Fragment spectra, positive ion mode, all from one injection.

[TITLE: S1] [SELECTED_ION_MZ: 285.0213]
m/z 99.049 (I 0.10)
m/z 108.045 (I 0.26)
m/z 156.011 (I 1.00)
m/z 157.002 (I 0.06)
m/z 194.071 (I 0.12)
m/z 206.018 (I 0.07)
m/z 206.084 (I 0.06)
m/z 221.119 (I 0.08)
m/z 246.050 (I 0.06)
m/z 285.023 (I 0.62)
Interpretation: [M+H]+ of C10H9ClN4O2S; probably Sulfachloropyridazine, Nc1ccc(S(=O)(=O)Nc2ccc(Cl)nn2)cc1 or a near isomer. Class: Benzene and substituted derivatives. Estimated probability 0.85. tR 2.8 min.
Ranked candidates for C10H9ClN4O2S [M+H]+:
- Sulfaclozine, Nc1ccc(S(=O)(=O)Nc2cncc(Cl)n2)cc1 (0.30)
- Sulfachloropyridazine, Nc1ccc(S(=O)(=O)Nc2ccc(Cl)nn2)cc1 (0.26)
- something else (0.44)

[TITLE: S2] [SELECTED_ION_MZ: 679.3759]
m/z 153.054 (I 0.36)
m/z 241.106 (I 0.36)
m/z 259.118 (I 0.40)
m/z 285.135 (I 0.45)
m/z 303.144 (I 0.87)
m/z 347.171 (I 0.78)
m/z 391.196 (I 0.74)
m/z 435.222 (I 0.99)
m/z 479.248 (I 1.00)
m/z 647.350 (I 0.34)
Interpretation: Precursor loses CH4O to 647.350. tR 2.8 min.

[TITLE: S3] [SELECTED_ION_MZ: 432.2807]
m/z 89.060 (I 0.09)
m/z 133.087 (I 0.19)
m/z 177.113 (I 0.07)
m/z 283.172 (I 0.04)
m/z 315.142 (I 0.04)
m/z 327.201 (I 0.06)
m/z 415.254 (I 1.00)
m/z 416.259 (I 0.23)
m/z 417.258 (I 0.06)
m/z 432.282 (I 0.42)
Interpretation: Precursor loses NH3 to 415.254. Fragments: 415.254 C18H39O10+, 133.087 C6H13O3+, 89.060 C4H9O2+. Likely Nonaethylene glycol, OCCOCCOCCOCCOCCOCCOCCOCCOCCO (C18H38O10, [M+NH4]+). Class: Organooxygen compounds. Estimated probability 0.84. tR 2.6 min.
Ranked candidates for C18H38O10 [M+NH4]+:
- Nonaethylene glycol, OCCOCCOCCOCCOCCOCCOCCOCCOCCO (0.84)
- something else (0.16)

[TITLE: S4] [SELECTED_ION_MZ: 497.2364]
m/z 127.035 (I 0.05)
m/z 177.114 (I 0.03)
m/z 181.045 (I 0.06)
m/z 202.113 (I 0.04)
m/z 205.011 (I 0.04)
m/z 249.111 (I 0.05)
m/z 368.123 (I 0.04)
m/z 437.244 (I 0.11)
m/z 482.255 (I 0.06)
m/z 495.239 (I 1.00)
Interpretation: Best ion formula, uncertain: C20H42KO11+. This ion alone may not settle the call. Much of the strong signal is not assigned to this ion. tR 2.7 min.

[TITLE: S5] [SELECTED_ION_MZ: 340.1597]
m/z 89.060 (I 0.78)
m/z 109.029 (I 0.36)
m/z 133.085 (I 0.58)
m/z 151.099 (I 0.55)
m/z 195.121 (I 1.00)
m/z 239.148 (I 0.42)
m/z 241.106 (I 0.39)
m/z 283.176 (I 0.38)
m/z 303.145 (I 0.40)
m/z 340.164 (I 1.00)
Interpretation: Low-mass fragments fit 89.060 C4H9O2+. Possible markers: 89.060 (polyethylene glycol unit). Tentative formulas, best first: C17H26NO4S+ (76% of fragment height). tR 2.8 min.

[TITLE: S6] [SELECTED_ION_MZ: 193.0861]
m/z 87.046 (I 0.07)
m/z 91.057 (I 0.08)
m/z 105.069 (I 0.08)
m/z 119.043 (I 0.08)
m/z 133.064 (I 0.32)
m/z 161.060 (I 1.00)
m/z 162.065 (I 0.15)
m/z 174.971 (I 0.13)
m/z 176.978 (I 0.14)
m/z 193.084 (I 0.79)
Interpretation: Precursor loses CH4O to 161.060, C2H4O2 to 133.064. C11H13O3+; most likely C11H12O3 as [M+H]+. No structure assigned. Class: Cinnamic acids and derivatives. A better scan would help confirm this. Estimated probability 0.83. tR 2.6 min.
Ranked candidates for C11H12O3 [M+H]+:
- methyl 4-methoxycinnamate, COC(=O)C=Cc1ccc(OC)cc1 (0.32)
- something else (0.68)

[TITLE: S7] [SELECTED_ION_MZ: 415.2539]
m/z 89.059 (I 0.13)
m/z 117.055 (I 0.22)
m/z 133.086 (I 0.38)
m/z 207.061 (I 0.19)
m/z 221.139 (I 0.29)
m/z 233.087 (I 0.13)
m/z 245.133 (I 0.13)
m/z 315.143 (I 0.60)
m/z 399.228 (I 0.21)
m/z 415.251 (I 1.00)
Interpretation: Best ion formula, uncertain: C18H39O10+. A better scan would help confirm this. tR 2.6 min.

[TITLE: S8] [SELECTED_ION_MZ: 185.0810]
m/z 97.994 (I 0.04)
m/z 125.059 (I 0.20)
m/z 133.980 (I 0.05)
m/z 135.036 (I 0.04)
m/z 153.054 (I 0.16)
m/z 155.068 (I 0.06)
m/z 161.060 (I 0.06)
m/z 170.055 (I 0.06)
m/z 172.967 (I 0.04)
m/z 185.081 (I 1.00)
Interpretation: Precursor loses CH4O to 153.054, C2H4O2 to 125.059. C9H13O4+; most likely C9H12O4 as [M+H]+. No structure assigned. tR 2.6 min.

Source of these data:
Source: Homo sapiens
MS platform: maXis
Material: facial skin swab
Method: C18 reverse phase, ESI positive, maXis
Extract: ethanol-water 1:1
Clinical group: healthy
Data set: Shiseido skin samples
